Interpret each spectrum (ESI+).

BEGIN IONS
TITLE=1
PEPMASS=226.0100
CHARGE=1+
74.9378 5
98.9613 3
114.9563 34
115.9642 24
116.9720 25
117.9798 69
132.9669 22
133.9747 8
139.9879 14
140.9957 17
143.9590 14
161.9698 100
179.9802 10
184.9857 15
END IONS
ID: Reads as inorganic or metal-containing ion. Observed at 410 s.

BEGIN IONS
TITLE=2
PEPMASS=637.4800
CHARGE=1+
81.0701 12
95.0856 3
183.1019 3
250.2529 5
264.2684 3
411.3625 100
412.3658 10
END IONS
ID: Low-mass fragments fit 81.0701 C6H9+. Formula candidates: C36H65N2O7+, score 0.14. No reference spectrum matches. Observed at 410 s.

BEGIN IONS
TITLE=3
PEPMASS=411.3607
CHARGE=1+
55.0548 2 C4H7+
57.0704 6 C4H9+
67.0546 2 C5H7+
69.0703 6 C5H9+
71.0495 1 C4H7O+
71.0860 4 C5H11+
81.0701 26 C6H9+
83.0858 4 C6H11+
85.1013 2 C6H13+
87.0441 2
91.0542 1
93.0698 3 C7H9+
95.0856 9 C7H11+
97.0650 1
97.1012 5 C7H13+
107.0492 4 C7H7O+
107.0858 3 C8H11+
109.1013 7 C8H13+
111.1167 3 C8H15+
119.0854 1
121.1015 4
123.1164 4 C9H15+
131.0858 1 C10H11+
133.1018 2
135.1165 4 C10H15+
137.1325 2 C10H17+
145.1010 1
147.0808 1
147.1168 1
149.1328 2 C11H17+
157.1014 4 C12H13+
159.1172 1 C12H15+
163.1482 2 C12H19+
173.1320 1
393.3555 1
411.3625 100 precursor
END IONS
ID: Ion C29H47O+, likely [M+H]+ of C29H46O; structure open. Observed at 411 s.
Chance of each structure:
Stigmasta-3,5-dien-7-one, CCC(CCC(C)C1CCC2C3C(=O)C=C4C=CCCC4(C)C3CCC12C)C(C)C as [M+H]+: 32%
CCC(CCC(C)C1CCC2C3C(=O)C=C4CC(O)CCC4(C)C3CCC12C)C(C)C as [M+H-H2O]+: 6%
Stigmasta-4,6-dien-3-one, CCC(CCC(C)C1CCC2C3C=CC4=CC(=O)CCC4(C)C3CCC12C)C(C)C as [M+H]+: 4%
not listed: 58%

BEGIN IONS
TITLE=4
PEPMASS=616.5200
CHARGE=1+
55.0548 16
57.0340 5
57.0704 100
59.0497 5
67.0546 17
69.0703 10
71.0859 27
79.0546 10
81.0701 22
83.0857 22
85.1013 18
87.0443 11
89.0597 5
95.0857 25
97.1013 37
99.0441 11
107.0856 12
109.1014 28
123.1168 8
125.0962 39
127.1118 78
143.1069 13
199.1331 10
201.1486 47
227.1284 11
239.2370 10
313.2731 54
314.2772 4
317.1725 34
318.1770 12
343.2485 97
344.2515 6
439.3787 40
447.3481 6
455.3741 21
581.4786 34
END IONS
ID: Low-mass fragments fit 123.1168 C9H15+, 109.1014 C8H13+, 107.0856 C8H11+, 97.1013 C7H13+, 95.0857 C7H11+, 89.0597 C4H9O2+, 87.0443 C4H7O2+, 85.1013 C6H13+, 83.0857 C6H11+, 81.0701 C6H9+, 79.0546 C6H7+, 71.0859 C5H11+, 69.0703 C5H9+, 67.0546 C5H7+, 57.0704 C4H9+, 57.0340 C3H5O+, 55.0548 C4H7+. Formula: undetermined. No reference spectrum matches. Observed at 411 s.

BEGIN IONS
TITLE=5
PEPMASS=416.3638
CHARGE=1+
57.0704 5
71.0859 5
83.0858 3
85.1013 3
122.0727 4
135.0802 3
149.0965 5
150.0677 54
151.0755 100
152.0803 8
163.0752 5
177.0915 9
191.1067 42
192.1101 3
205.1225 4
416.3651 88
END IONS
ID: Low-mass fragments fit 149.0965 C10H13O+, 71.0859 C5H11+, 57.0704 C4H9+. Formula: undetermined. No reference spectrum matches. Observed at 410 s.

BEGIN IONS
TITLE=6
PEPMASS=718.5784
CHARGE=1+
55.0547 7 C4H7+
57.0704 9 C4H9+
60.0449 21 C2H6NO+
67.0546 10 C5H7+
69.0703 10 C5H9+
70.0655 5 C4H8N+
71.0858 8 C5H11+
81.0702 19 C6H9+
83.0857 14 C6H11+
85.1014 4 C6H13+
93.0701 4 C7H9+
95.0856 24 C7H11+
97.1013 11 C7H13+
103.0757 3
107.0857 5 C8H11+
109.1013 15 C8H13+
111.1171 4
121.1015 5
123.1169 4 C9H15+
135.1168 4
184.0734 17 C9H12O4+•
254.2839 9 C17H36N+
264.2684 4 C18H34N+
265.2722 4
266.2840 41 C18H36N+
272.2584 14 C16H34NO2+
284.2943 41 C18H38NO+
302.3049 3
367.3589 4
395.3877 3
447.3483 3
520.5081 8 C34H66NO2+
538.5200 100 C34H68NO3+
539.5234 12
556.5292 19 C34H70NO4+
577.5200 6 C37H69O4+
END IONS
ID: Tentatively the lipid HexCer 34:0;O3 (C40H79NO9, [M+H]+). Observed at 411 s.

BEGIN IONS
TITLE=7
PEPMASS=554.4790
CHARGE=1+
55.0548 12 C4H7+
57.0704 7 C4H9+
59.0496 5 C3H7O+
60.0448 8 C2H6NO+
67.0546 6 C5H7+
69.0702 6 C5H9+
71.0494 5 C4H7O+
73.0288 9 C3H5O2+
79.0546 6 C6H7+
81.0702 11 C6H9+
83.0493 8 C5H7O+
83.0857 10 C6H11+
85.0650 32 C5H9O+
89.0599 6
93.0700 7 C7H9+
95.0855 10 C7H11+
99.0442 100 C5H7O2+
101.0598 44 C5H9O2+
105.0700 12 C8H9+
107.0858 5 C8H11+
109.1012 5 C8H13+
113.0598 36 C6H9O2+
119.0856 9 C9H11+
121.1011 6
129.0547 15 C6H9O3+
133.1013 47
147.1169 20 C11H15+
151.1119 13 C10H15O+
157.1013 14 C12H13+
165.1276 10 C11H17O+
175.1119 59 C12H15O+
193.1225 75 C12H17O2+
211.1330 73 C12H19O3+
264.2685 9 C18H34N+
280.2635 6 C18H34NO+
447.3470 8
END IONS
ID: Ion formula probably C33H64NO5+. This scan alone may not settle the call. Observed at 412 s.

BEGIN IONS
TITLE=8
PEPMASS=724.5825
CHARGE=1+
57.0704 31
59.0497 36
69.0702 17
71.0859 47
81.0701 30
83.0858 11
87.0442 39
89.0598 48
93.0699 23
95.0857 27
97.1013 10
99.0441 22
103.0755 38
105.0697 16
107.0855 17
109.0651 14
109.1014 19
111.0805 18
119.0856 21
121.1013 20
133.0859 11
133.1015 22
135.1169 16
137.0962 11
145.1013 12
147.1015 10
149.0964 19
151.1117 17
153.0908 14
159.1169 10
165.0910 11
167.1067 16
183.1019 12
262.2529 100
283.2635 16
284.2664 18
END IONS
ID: Low-mass fragments fit 159.1169 C12H15+, 149.0964 C10H13O+, 145.1013 C11H13+, 135.1169 C10H15+, 119.0856 C9H11+, 109.1014 C8H13+, 109.0651 C7H9O+, 107.0855 C8H11+, 105.0697 C8H9+, 97.1013 C7H13+, 95.0857 C7H11+, 93.0699 C7H9+, 89.0598 C4H9O2+, 87.0442 C4H7O2+, 83.0858 C6H11+, 81.0701 C6H9+, 71.0859 C5H11+, 69.0702 C5H9+, 59.0497 C3H7O+, 57.0704 C4H9+. Often a marker: 89.0598 (polyethylene glycol unit); isomers are possible. Formula candidates: C39H83NO8P+, score 0.12. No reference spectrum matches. Observed at 409 s.

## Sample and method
Organism or sample type: Homo sapiens
Instrument: Q Exactive
Preparation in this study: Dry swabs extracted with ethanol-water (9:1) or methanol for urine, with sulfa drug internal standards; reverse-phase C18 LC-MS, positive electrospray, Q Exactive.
Material: vagina
Clinical group: healthy
Extract: ethanol-water (9:1)
Method: C18 positive ESI, Q Exactive
Study: Amerindians UrbanizationGradient
